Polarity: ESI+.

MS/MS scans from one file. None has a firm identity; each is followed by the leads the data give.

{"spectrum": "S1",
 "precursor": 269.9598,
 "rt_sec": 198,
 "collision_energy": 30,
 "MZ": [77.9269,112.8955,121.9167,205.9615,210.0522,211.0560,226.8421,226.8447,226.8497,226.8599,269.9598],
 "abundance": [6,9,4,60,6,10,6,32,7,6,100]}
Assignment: Reads as inorganic or metal-containing ion.

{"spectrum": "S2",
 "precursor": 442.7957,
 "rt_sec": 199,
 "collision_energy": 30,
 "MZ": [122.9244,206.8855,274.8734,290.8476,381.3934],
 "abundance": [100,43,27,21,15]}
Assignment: Reads as inorganic or metal-containing ion.

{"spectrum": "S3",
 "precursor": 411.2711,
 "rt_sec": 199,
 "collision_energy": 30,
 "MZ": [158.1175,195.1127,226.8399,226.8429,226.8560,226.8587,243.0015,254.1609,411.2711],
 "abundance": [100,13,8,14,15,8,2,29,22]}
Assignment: Low-mass fragments fit 158.1175 C8H16NO2+. No formula scored well. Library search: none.

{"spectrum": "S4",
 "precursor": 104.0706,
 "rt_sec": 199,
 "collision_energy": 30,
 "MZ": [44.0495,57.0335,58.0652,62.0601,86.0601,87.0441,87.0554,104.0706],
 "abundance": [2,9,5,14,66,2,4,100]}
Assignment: Likely 3-aminoisobutanoic acid, CC(CN)C(=O)O (C4H9NO2, [M+H]+).
Peak assignments: 104.0706 precursor | 86.0601 C4H8NO+ loss of H2O | 62.0601 C2H8NO+ loss of C2H2O | 58.0652 C3H8N+ loss of CH2O2 | 57.0335 C3H5O+ loss of CH5NO
Possible structures for C4H9NO2 [M+H]+ (probability): 78% 3-aminoisobutanoic acid, CC(CN)C(=O)O | 22% other

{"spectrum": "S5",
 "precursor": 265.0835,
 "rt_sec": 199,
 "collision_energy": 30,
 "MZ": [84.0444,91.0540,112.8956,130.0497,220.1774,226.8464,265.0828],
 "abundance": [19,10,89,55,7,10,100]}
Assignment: Low-mass fragments fit 130.0497 C5H8NO3+, 91.0540 C7H7+, 84.0444 C4H6NO+. No formula scored well. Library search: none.

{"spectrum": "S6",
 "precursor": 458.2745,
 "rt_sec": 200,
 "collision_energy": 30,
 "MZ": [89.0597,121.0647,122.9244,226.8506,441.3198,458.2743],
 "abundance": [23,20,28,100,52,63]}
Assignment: Low-mass fragments fit 121.0647 C8H9O+, 89.0597 C4H9O2+. No formula scored well. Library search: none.

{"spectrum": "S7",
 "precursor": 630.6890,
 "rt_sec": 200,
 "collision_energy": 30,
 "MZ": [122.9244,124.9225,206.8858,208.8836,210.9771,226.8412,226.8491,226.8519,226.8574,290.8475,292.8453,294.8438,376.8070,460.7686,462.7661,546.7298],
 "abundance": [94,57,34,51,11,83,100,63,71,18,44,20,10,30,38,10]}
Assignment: Reads as inorganic or metal-containing ion.

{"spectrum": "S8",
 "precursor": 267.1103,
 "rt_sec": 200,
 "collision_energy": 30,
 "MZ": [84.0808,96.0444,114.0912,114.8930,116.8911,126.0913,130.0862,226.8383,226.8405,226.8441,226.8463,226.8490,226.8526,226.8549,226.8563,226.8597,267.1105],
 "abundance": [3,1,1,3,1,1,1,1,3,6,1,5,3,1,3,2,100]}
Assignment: The ion is C11H20KN2O3+. Another ion of the same compound would help confirm this.

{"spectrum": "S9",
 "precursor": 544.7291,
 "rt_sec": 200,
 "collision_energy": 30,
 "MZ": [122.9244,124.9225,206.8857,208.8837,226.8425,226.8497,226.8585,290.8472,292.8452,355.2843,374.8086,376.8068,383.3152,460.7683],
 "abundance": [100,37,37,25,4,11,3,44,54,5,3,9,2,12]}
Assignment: Reads as inorganic or metal-containing ion.

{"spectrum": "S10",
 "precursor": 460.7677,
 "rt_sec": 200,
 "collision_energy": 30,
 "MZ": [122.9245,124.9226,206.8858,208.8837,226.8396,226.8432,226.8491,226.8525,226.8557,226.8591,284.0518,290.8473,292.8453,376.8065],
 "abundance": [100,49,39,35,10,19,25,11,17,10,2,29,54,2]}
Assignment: Reads as inorganic or metal-containing ion.

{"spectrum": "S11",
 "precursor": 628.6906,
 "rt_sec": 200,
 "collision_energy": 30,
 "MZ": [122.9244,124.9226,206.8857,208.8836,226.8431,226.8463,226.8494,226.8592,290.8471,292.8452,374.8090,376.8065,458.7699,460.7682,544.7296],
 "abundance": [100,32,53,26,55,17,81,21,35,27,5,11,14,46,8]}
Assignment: Reads as inorganic or metal-containing ion.

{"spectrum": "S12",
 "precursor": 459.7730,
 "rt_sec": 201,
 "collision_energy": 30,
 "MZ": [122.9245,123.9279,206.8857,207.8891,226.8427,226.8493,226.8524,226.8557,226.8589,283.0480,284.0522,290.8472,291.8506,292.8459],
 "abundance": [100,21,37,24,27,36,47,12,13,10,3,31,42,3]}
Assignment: Reads as inorganic or metal-containing ion.

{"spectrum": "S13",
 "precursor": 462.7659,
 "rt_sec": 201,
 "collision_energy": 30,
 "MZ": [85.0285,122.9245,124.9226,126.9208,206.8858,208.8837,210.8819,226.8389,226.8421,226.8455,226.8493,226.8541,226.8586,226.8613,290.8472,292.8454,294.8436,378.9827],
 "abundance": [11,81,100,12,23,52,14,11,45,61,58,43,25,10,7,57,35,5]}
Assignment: Reads as inorganic or metal-containing ion.

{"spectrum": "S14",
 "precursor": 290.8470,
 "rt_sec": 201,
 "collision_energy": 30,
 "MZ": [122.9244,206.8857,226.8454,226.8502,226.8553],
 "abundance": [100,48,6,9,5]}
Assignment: Reads as inorganic or metal-containing ion.

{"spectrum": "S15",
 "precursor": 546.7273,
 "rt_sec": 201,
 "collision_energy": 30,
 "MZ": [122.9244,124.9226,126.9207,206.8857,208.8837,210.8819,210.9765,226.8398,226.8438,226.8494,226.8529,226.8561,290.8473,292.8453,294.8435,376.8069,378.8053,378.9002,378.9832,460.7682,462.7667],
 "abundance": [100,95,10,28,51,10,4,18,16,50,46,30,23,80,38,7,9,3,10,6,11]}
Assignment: Reads as inorganic or metal-containing ion.
